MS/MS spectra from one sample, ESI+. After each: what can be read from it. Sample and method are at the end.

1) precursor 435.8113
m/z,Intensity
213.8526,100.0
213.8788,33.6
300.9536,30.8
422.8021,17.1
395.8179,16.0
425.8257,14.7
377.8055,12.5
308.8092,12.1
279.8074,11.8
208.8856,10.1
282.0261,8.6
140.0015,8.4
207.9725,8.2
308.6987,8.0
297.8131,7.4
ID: Likely inorganic or metal-containing ion. Retention 146 s. CE 40.

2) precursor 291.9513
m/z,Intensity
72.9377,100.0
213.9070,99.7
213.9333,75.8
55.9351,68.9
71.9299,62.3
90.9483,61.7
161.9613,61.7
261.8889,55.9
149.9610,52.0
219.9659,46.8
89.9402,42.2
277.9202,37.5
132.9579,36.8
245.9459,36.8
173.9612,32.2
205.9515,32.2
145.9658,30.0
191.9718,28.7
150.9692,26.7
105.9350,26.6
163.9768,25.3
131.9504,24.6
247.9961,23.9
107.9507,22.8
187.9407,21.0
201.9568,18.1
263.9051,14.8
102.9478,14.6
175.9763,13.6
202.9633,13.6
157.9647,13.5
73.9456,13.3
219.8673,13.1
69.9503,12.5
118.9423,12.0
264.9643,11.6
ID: Likely inorganic or metal-containing ion. Retention 147 s. CE 40.

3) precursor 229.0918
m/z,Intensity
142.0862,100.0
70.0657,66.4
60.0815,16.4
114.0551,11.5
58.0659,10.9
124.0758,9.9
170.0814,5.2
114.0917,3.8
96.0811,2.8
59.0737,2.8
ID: By mass alone: 114.0551 C5H8NO2+, 70.0657 C4H8N+. No formula scored well. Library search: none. The spectrum may be mixed. Retention 147 s. CE 40.

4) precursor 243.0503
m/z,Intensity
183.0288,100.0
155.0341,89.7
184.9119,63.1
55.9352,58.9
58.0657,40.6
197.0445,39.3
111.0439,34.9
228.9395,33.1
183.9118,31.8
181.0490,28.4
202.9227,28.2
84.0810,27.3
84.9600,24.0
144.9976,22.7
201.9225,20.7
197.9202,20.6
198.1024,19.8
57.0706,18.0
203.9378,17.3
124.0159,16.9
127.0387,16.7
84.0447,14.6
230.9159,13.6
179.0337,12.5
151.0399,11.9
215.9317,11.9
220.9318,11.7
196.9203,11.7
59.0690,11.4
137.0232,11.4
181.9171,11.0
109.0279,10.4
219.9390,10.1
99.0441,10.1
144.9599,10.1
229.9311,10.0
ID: Mass differences fit CH2O2 to 197.0445, C2H4O2 to 183.0288. By mass alone: 99.0441 C5H7O2+, 84.0447 C4H6NO+, 57.0706 C4H9+. No formula scored well. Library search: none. The spectrum may be mixed. Retention 147 s. CE 40.

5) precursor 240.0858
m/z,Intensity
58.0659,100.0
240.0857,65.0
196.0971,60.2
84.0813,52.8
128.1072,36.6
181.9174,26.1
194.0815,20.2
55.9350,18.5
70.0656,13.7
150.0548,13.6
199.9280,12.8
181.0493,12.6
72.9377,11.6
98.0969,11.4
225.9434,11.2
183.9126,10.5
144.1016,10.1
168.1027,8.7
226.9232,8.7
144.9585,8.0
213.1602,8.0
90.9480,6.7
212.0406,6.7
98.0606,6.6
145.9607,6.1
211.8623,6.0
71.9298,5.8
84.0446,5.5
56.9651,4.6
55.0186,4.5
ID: Mass differences fit CO2 to 196.0971, CH2O2 to 194.0815. By mass alone: 128.1072 C7H14NO+, 98.0969 C6H12N+, 84.0813 C5H10N+, 70.0656 C4H8N+, 58.0659 C3H8N+. No formula scored well. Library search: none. Retention 146 s. CE 40.

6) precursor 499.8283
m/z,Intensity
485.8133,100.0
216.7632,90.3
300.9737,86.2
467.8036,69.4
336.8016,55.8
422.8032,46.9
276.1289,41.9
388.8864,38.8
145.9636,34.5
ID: Likely inorganic or metal-containing ion. Retention 147 s. CE 40.

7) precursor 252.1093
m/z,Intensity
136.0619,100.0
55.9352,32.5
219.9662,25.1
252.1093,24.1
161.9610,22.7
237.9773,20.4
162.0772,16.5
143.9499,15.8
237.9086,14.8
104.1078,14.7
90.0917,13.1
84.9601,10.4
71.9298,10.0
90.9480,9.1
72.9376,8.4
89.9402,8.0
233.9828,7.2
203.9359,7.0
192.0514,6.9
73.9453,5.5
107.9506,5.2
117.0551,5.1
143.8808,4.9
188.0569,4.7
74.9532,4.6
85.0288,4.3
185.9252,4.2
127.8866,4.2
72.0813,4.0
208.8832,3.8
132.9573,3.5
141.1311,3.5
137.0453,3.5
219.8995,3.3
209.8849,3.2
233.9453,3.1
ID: Ion formula C10H14N5O3+; adduct and structure open. This scan alone may not settle the call. The spectrum may be mixed. Retention 148 s. CE 40.

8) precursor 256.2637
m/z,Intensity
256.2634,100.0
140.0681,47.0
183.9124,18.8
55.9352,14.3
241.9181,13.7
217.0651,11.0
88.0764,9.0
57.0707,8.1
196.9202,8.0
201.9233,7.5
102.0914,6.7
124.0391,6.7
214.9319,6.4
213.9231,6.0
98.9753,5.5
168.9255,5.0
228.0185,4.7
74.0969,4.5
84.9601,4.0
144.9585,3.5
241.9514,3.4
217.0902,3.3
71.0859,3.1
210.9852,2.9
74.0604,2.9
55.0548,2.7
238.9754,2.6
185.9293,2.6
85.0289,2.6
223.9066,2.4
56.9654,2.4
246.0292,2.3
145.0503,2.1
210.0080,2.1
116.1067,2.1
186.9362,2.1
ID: Assigned ions: 102.0914 C5H12NO+, 88.0764 C4H10NO+, 74.0969 C4H12N+, 57.0707 C4H9+. Ion C16H34NO+, likely [M+H]+ of C16H33NO; structure open. Much of the strong signal is not assigned to this ion. The spectrum may be mixed. Retention 148 s. CE 40.

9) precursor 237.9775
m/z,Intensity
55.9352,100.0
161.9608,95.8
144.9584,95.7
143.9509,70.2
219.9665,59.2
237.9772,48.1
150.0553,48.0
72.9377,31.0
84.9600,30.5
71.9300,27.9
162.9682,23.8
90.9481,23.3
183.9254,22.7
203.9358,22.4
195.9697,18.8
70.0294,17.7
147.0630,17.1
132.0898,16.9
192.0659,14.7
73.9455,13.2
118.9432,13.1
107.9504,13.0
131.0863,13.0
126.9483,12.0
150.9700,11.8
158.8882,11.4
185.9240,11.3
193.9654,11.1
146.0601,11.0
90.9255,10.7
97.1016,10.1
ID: Likely inorganic or metal-containing ion. Retention 147 s. CE 40.

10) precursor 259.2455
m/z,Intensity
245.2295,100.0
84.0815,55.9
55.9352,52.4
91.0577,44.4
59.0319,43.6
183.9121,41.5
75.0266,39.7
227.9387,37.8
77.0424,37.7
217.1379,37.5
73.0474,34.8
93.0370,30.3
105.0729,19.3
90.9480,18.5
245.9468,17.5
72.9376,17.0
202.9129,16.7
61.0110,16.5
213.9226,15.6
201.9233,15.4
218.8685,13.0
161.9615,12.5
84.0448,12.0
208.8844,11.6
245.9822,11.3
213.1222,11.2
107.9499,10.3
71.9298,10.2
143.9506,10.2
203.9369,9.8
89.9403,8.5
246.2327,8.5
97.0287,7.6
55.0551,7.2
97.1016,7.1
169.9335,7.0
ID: No formula scored well. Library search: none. Retention 148 s. CE 40.

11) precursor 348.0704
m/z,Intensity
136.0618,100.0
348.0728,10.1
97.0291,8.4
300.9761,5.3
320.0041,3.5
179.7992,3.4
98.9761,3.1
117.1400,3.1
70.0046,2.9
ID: Tentative composition C10H15N5O7P+. Retention 148 s. CE 40.
Chance of each structure for C10H14N5O7P [M+H]+: adenosine 5'-monophosphate, Nc1ncnc2c1ncn2C1OC(COP(=O)(O)O)C(O)C1O 0.21; 2'-Adenylic acid, Nc1ncnc2c1ncn2C1OC(CO)C(O)C1OP(=O)(O)O 0.05; none of these 0.74

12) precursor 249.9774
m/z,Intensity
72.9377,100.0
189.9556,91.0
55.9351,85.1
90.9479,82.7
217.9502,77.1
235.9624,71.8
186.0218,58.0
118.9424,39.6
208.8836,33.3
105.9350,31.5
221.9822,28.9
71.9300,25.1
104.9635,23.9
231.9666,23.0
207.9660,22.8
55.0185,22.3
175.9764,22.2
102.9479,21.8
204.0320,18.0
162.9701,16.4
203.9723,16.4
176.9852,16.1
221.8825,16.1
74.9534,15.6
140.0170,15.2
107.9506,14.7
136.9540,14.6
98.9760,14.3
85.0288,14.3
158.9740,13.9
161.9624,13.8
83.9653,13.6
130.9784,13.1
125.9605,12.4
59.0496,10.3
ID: Likely inorganic or metal-containing ion. Retention 148 s. CE 40.

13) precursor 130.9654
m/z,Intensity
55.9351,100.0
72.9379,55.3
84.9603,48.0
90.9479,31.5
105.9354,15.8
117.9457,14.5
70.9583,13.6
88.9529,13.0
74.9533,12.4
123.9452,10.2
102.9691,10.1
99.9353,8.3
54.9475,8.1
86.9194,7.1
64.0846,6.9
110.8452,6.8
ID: Likely inorganic or metal-containing ion. The spectrum may be mixed. Retention 145 s. CE 40.

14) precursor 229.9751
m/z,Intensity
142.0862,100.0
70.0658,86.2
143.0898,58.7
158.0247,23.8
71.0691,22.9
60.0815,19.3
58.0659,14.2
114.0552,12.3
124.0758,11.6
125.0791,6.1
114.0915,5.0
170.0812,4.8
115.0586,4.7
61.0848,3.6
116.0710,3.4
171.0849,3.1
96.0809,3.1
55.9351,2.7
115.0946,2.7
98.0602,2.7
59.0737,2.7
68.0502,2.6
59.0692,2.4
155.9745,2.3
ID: No formula scored well. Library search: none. The spectrum may be mixed. Retention 147 s. CE 40.

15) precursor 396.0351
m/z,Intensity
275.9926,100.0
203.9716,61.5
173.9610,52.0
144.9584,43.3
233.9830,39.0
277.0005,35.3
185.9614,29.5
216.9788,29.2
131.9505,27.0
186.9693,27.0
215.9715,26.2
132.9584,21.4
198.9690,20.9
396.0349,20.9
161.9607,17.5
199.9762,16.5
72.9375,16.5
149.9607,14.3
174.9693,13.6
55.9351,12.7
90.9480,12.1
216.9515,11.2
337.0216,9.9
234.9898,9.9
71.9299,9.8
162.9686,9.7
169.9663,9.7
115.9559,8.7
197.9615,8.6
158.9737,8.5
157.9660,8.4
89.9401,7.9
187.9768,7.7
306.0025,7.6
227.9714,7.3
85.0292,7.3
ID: Likely inorganic or metal-containing ion. Retention 147 s. CE 40.

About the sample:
Organism: Triticum aestivum
Acquired on: Thermo Q Exactive HF-X Orbitrap
Run details: extract: 80% methanol; method: positive polarity, C18; strain: Zhoumai 22; material: grain; cultivar: ZM22; sample source: wheat grains
Title: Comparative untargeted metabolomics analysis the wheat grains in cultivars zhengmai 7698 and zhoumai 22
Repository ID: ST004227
